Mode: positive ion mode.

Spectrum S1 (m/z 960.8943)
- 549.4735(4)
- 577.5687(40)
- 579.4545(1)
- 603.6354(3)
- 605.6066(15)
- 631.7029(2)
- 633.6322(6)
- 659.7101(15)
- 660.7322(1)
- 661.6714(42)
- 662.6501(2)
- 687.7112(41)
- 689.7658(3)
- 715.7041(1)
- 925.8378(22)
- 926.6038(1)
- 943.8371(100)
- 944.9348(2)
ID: Ion formula probably C61H118NO6+. RT = 30.5 min

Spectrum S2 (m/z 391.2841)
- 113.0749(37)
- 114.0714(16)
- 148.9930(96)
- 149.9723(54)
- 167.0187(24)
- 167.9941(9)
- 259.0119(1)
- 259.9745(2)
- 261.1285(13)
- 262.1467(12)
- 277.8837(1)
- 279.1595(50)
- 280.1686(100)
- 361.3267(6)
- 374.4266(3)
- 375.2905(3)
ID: Likely formula C24H38O4 ([M+H]+, ion C24H39O4+). Much of the strong signal is not assigned to this ion. RT = 30.1 min

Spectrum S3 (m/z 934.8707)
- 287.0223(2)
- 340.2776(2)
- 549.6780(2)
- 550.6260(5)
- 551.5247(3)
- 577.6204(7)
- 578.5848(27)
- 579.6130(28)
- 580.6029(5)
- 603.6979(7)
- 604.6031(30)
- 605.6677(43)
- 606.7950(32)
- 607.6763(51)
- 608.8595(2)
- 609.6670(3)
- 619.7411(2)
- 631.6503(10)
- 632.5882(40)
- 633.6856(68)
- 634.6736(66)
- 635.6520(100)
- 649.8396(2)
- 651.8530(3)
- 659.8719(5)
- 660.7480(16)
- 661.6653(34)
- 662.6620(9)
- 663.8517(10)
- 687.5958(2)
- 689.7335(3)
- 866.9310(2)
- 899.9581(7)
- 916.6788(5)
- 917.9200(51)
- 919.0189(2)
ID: Ion formula probably C59H114NO6+. What was isolated is the M+2 isotope of that ion. RT = 29.8 min

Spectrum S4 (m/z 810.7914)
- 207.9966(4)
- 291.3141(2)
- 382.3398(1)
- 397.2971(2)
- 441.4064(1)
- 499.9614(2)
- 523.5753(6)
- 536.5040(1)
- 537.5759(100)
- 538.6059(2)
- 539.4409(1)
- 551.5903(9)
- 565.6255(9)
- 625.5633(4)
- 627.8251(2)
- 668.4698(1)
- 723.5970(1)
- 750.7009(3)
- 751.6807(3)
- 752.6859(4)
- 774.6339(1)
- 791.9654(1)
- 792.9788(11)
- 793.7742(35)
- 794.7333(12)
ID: Ion formula probably C51H104NO5+. Much of the strong signal is not assigned to this ion. RT = 29.7 min

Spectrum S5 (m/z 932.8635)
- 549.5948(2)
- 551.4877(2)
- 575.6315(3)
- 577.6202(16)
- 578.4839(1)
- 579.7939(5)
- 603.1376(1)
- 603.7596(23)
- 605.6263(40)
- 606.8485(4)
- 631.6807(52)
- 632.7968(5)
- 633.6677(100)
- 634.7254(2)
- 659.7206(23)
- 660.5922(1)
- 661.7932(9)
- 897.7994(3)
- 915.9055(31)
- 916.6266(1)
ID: Ion formula probably C59H114NO6+. This scan alone may not settle the call. RT = 29.8 min

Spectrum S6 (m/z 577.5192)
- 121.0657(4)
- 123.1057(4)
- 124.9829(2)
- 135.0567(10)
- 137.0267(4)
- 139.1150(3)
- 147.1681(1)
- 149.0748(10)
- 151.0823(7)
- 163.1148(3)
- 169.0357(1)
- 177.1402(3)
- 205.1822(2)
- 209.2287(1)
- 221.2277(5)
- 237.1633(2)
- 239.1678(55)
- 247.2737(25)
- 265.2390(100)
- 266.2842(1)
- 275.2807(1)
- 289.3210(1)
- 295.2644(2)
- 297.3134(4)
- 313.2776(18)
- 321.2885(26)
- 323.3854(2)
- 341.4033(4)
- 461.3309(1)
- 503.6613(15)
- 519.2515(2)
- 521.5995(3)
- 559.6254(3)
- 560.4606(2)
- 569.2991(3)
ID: Ion formula C37H69O4+; adduct and structure open. This scan alone may not settle the call. Much of the strong signal is not assigned to this ion. RT = 30.4 min

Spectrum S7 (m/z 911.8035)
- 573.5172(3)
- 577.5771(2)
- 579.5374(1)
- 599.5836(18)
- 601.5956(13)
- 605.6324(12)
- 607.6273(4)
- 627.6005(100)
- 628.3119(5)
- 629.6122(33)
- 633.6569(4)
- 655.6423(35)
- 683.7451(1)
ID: Ion formula C57H108NaO6+; adduct and structure open. This scan alone may not settle the call. RT = 29.8 min

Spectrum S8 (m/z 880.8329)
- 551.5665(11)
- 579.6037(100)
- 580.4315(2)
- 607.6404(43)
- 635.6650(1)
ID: Ion formula probably C55H110NO6+. RT = 30.0 min

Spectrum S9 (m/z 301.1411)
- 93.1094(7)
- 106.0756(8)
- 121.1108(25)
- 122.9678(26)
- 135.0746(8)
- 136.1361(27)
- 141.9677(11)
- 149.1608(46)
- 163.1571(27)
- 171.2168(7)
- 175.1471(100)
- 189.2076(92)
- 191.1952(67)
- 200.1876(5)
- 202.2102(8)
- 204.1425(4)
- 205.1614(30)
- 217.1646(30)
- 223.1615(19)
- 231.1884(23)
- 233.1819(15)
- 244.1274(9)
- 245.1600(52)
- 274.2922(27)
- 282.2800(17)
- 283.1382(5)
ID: Ion formula probably C16H22NaO4+. This scan alone may not settle the call. Much of the strong signal is not assigned to this ion. RT = 29.7 min

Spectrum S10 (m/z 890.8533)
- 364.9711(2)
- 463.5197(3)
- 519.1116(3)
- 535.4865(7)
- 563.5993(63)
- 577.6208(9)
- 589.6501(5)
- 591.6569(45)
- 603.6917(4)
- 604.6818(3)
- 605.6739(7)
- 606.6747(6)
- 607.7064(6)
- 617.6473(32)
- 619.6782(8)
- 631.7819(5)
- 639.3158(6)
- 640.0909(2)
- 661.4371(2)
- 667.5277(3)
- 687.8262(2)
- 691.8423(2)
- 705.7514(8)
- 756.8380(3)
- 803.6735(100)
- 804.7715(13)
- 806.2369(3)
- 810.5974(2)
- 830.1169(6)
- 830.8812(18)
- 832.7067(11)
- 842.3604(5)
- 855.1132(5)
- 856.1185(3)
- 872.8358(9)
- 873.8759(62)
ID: Ion formula probably C57H112NO5+. RT = 30.2 min

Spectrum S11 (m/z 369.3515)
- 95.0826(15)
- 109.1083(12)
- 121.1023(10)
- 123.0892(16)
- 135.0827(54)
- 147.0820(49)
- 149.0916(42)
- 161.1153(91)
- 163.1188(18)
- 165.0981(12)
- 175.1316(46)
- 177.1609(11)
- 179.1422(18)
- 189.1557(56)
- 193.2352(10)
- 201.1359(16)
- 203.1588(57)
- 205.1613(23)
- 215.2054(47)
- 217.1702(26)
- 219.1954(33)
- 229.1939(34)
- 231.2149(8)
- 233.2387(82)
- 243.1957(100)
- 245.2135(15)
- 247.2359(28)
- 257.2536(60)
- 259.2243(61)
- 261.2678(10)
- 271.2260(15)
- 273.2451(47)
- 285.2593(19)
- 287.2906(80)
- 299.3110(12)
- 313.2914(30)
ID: Ion formula C27H45+; adduct and structure open. This scan alone may not settle the call. Much of the strong signal is not assigned to this ion. RT = 29.7 min

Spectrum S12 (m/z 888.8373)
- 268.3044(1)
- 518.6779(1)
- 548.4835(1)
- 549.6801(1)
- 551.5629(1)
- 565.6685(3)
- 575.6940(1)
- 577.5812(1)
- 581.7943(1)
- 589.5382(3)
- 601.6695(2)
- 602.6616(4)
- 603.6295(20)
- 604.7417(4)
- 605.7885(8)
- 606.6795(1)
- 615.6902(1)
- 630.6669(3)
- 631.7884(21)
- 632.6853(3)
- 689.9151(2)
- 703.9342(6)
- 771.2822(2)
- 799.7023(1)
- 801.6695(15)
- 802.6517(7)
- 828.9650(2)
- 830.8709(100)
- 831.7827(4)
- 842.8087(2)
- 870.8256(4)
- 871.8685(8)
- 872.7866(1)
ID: Ion formula probably C57H110NO5+. Much of the strong signal is not assigned to this ion. RT = 30.0 min

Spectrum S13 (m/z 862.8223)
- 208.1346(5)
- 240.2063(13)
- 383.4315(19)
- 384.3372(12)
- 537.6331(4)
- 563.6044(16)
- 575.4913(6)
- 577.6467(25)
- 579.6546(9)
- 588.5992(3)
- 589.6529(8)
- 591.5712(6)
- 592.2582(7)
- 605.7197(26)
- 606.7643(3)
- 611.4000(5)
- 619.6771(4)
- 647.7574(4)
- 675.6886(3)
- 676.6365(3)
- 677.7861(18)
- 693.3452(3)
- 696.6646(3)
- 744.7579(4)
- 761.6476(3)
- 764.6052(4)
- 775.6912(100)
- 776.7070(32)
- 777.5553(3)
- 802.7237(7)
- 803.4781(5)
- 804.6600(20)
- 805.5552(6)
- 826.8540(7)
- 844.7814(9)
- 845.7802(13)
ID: Ion formula probably C55H108NO5+. This scan alone may not settle the call. RT = 30.1 min

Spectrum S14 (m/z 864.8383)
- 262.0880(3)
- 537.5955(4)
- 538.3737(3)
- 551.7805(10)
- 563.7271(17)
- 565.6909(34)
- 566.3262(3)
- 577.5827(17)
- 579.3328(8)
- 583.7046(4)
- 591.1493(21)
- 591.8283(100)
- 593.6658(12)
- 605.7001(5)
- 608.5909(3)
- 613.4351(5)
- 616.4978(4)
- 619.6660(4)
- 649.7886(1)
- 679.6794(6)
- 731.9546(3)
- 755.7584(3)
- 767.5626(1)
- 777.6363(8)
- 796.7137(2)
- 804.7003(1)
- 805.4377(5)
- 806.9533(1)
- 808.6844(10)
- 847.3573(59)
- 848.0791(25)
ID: Ion formula probably C55H110NO5+. RT = 30.3 min

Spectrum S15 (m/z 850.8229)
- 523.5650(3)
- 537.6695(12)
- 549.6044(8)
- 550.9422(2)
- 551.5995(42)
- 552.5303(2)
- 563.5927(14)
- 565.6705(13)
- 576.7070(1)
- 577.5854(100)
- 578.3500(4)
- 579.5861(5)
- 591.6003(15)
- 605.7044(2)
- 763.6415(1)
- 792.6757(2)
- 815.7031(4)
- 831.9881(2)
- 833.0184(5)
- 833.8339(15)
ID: Ion formula probably C54H108NO5+. This scan alone may not settle the call. Much of the strong signal is not assigned to this ion. RT = 29.9 min

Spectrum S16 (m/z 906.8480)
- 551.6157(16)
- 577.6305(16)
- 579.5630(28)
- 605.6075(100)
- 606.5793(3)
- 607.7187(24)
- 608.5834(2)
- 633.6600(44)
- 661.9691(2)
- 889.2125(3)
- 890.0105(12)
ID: Ion formula probably C57H112NO6+. RT = 29.7 min

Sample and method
Sample origin: Homo sapiens
Acquired on: LTQ Orbitrap Velos
Material: cultured cells (lipid extract)
Method: positive ion mode lipidomics, LC-MS/MS
Strain: HEK293T cell line
Genotype: empty vector control
Title: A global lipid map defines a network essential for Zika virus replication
Tags: lipidomics, Zika virus
